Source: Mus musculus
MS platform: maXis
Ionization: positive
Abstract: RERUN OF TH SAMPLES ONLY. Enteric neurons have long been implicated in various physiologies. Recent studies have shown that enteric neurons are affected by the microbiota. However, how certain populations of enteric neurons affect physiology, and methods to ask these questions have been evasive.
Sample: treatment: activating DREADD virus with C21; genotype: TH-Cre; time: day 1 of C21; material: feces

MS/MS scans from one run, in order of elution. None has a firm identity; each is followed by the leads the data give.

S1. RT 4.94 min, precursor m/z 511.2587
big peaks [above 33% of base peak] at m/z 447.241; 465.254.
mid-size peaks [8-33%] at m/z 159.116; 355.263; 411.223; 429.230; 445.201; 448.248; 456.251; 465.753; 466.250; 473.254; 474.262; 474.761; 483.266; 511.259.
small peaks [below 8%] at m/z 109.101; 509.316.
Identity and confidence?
Losses from the precursor: CH2O2 to 465.254. Small ions: 109.101 C8H13+.

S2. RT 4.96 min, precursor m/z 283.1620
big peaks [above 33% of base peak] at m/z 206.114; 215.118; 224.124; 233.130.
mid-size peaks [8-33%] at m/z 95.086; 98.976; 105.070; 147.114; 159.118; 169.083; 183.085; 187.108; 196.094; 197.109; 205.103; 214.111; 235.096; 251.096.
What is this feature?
Small ions: 95.086 C7H11+.

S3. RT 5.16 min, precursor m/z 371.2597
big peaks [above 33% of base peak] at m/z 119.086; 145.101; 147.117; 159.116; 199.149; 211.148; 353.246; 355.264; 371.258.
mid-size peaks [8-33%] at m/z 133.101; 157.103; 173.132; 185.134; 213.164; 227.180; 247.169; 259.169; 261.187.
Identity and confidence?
Assigned ions: 199.149 C15H19+, 147.117 C11H15+. Composition C24H35O3+; not identified further. Likely class: Steroids and steroid derivatives. (p = 1.00)

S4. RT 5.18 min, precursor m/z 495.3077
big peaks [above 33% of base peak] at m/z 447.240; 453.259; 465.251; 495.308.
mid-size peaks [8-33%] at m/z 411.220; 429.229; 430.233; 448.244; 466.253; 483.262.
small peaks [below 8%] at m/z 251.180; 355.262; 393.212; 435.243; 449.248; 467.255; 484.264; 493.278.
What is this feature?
Ion formula probably C29H44NaO5+. This scan alone may not settle the call. Much of the strong signal is not assigned to this ion.

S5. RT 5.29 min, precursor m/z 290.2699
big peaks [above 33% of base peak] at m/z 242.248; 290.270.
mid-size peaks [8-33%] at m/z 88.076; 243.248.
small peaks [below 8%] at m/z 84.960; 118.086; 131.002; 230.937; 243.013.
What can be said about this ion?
Likely formula C16H35NO3 ([M+H]+, ion C16H36NO3+). Likely class: Organonitrogen compounds. (p = 0.80).
Possible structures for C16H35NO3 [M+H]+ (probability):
- 0.46 N,N-bis(2-hydroxyethyl)dodecan-1-amine oxide, CCCCCCCCCCCC[N+]([O-])(CCO)CCO
- 0.54 other

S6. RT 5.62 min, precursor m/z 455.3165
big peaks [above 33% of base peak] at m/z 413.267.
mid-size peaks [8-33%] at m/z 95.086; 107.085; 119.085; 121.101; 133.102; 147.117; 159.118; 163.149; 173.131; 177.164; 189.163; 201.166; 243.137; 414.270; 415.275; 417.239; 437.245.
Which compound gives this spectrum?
Ion formula probably C29H43O4+. This ion alone may not settle the call.

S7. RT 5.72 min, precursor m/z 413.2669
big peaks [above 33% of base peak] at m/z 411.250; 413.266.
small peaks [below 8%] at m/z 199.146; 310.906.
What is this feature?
Ion formula probably C24H38NaO4+.

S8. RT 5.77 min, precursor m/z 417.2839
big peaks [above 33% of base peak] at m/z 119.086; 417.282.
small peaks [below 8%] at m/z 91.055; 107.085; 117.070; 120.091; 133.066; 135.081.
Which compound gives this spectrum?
Ranked ion formulas (unconfirmed): C22H41O7+ 0.26. Small ions: 135.081 C9H11O+, 119.086 C9H11+, 107.085 C8H11+, 91.055 C7H7+.

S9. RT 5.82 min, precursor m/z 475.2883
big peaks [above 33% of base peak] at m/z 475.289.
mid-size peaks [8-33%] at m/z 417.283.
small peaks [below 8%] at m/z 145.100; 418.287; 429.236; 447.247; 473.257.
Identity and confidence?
Likely formula C22H44O9 ([M+Na]+, ion C22H44NaO9+). This scan alone may not settle the call. (p = 0.76).
Possible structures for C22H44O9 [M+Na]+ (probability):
- 0.33 CCCCCCCCOCCOCCOCCOCCOCCOCCOCC(=O)O
- 0.67 other

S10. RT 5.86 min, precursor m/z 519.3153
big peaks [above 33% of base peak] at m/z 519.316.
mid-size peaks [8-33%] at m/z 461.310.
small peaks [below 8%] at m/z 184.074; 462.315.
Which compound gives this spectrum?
[M+Na]+ of C24H48O10; best candidate, uncertain: CCCCCCCCOCCOCCOCCOCCOCCOCCOCCOCC(=O)O. Likely class: Carboxylic acids and derivatives. (p = 0.60).
Possible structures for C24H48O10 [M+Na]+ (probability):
- 0.60 CCCCCCCCOCCOCCOCCOCCOCCOCCOCCOCC(=O)O
- 0.40 other

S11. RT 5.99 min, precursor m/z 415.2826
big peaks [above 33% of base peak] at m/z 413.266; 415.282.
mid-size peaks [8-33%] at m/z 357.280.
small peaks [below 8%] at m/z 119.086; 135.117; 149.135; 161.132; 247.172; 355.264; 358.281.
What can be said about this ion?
Fragments: 357.280 C24H37O2+, 161.132 C12H17+, 119.086 C9H11+. Composition C24H40NaO4+; not identified further.

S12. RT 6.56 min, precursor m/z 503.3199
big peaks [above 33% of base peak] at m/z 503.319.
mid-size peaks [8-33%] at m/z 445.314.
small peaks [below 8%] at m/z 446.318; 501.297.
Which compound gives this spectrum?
Ion formula probably C24H48NaO9+. (p = 0.59).
Possible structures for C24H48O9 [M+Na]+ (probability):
- 0.43 CCCCCCCCCCOCCOCCOCCOCCOCCOCCOCC(=O)O
- 0.57 other

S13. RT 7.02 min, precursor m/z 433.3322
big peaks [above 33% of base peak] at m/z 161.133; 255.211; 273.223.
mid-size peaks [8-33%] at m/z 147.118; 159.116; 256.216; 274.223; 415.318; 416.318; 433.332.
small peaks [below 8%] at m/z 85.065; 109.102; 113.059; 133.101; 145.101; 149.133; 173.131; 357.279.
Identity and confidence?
[M+H]+ of C27H44O4; a weak lead is Barbourgenin, CC1C2C(CC3C4CCC5CC(O)CCC5(C)C4CCC32C)OC12CCC(CO)CO2 or something close to it. (p = 0.50)

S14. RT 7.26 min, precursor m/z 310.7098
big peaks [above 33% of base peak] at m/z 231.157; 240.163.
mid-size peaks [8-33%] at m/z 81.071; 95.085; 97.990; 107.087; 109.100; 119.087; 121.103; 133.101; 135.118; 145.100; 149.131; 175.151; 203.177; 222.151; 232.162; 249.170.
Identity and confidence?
Small ions: 95.085 C7H11+.

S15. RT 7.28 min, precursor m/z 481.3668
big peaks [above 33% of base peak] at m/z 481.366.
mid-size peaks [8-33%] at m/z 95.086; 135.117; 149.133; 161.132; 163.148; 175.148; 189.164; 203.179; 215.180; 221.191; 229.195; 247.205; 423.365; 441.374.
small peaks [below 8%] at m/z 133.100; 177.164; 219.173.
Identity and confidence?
Likely formula C30H50O3 ([M+Na]+, ion C30H50NaO3+). This scan alone may not settle the call. (p = 0.78)

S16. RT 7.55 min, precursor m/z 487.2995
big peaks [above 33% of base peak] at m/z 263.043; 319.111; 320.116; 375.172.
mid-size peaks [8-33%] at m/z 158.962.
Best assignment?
Likely formula C29H43O4P ([M+H]+, ion C29H44O4P+). This scan alone may not settle the call. (p = 0.83).
Possible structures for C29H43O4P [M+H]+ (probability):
- 0.43 CC(C)(C)c1cc2c(c(C(C)(C)C)c1)OP(=O)(O)Oc1c(cc(C(C)(C)C)cc1C(C)(C)C)C2
- 0.03 CC(C)(C)c1ccc2c(C(C)(C)C)c1Cc1c(C(C)(C)C)ccc(c1C(C)(C)C)OP(=O)(O)O2
- 0.03 COP1(=O)Oc2c(cc(C(C)(C)C)cc2C(C)(C)C)-c2cc(C(C)(C)C)cc(C(C)(C)C)c2O1
- 0.03 CC(C)(C)c1cc2c(c(C(C)(C)C)c1)Cc1c(cc(C(C)(C)C)cc1C(C)(C)C)OP(=O)(O)O2
- 0.48 other

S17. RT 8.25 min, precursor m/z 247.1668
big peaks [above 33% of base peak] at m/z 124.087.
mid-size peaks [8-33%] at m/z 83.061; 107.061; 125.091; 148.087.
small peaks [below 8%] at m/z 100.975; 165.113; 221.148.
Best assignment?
Ion formula probably C12H19N6+. (p = 0.74)

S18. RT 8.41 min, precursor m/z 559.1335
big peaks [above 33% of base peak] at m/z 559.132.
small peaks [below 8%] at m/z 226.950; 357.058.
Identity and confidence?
Likely siloxane background ion. This scan alone may not settle the call. (p = 0.93)

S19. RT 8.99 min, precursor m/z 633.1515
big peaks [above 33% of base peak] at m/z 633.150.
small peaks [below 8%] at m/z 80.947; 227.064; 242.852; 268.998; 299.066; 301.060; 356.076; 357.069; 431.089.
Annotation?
Likely siloxane background ion. This scan alone may not settle the call. (p = 0.93)

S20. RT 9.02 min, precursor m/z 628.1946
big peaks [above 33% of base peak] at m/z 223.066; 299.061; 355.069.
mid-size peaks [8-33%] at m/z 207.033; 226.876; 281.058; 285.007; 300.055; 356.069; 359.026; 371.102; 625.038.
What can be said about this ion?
Likely siloxane background ion. (p = 0.95)

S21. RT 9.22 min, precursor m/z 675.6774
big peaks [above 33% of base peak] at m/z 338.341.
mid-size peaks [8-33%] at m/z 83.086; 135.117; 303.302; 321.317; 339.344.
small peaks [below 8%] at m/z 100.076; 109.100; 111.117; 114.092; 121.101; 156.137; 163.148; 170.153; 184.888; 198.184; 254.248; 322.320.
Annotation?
Composition C44H87N2O2+; not identified further. This scan alone may not settle the call.

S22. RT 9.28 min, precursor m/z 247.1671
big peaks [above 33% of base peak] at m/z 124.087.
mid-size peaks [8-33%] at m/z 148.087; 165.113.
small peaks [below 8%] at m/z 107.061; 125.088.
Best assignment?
Ion formula probably C12H19N6+. (p = 0.74)

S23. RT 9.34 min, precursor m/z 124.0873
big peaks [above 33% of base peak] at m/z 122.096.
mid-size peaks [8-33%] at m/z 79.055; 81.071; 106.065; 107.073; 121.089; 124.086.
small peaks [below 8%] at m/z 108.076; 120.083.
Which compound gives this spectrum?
Ion formula probably C6H10N3+. The call may need more than this one scan. Much of the strong signal is not assigned to this ion.

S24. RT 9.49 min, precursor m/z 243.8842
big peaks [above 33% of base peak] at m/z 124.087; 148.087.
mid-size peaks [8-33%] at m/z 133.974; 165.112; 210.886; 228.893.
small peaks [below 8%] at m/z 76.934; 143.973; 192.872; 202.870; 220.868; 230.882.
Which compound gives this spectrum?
Unassigned.

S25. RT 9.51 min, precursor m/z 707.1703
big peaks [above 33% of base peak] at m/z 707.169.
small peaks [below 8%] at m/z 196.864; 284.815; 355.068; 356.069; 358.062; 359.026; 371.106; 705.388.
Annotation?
Likely siloxane background ion. This scan alone may not settle the call. (p = 0.93)
